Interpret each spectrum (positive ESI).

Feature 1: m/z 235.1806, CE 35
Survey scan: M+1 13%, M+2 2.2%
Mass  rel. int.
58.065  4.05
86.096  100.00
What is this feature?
Likely formula C14H22N2O ([M+H]+, ion C14H23N2O+). Confidence 0.99. RT 741 s.
Fragment ions: 58.065 C3H8N+; 86.096 C5H12N+

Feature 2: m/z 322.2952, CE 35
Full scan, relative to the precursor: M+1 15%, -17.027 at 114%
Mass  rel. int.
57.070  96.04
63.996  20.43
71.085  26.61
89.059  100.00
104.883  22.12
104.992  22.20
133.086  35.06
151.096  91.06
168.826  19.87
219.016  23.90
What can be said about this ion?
Tentatively 2-[2-(2-undecoxyethoxy)ethoxy]ethanol, CCCCCCCCCCCOCCOCCOCCO or a related isomer (C17H36O4, [M+NH4]+). Likely class: Organooxygen compounds. Confidence 0.52. RT 743 s.
Fragment ions: 57.070 C4H9+; 71.085 C5H11+; 151.096 C6H15O4+
Chance of each structure for C17H36O4 [M+NH4]+: 0.40 2-[2-(2-undecoxyethoxy)ethoxy]ethanol, CCCCCCCCCCCOCCOCCOCCO; 0.60 something else

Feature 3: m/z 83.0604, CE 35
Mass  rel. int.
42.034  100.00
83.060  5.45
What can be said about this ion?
Ion formula C4H7N2+; adduct and structure open. May be an in-source fragment. Confidence 0.99. RT 744 s.
Fragment ions: 42.034 C2H4N+ (C2H3N lost); 83.060 C4H7N2+ precursor

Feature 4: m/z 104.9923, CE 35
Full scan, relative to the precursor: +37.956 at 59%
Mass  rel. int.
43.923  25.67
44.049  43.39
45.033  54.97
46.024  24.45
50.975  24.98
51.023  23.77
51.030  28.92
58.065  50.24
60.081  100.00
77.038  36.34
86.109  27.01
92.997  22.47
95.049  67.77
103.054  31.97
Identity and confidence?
No confident formula. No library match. RT 746 s.

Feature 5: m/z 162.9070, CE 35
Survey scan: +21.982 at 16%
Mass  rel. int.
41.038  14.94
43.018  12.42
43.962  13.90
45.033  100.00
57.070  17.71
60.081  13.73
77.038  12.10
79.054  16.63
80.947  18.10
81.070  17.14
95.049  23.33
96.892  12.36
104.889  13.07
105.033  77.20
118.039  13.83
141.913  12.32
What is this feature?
No confident formula. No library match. RT 749 s.

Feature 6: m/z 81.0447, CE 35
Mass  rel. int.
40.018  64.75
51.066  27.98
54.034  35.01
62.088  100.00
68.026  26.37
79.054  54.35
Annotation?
Tentative composition C4H5N2+. Some main peaks are unassigned, so the spectrum may be mixed. RT 744 s.

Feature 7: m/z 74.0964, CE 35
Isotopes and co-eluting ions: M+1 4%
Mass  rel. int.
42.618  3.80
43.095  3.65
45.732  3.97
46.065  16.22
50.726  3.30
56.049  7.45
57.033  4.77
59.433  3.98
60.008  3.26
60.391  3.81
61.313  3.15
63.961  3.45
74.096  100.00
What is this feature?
Ion formula C4H12N+; adduct and structure open. RT 745 s.

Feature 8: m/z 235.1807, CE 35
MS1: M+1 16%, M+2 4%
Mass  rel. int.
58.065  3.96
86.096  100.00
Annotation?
Likely formula C14H22N2O ([M+H]+, ion C14H23N2O+). Confidence 0.99. RT 745 s.
Fragment ions: 86.096 C5H12N+

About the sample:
Organism or sample type: Homo sapiens
MS platform: Thermo Orbitrap Fusion Lumos Tribrid
Study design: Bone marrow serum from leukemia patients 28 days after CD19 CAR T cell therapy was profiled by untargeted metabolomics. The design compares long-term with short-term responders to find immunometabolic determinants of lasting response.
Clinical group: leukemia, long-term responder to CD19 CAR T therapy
Time: day 28 after CAR T infusion
Material: bone marrow serum
Treatment: CD19 CAR T cell therapy
Method: HILIC positive
Project: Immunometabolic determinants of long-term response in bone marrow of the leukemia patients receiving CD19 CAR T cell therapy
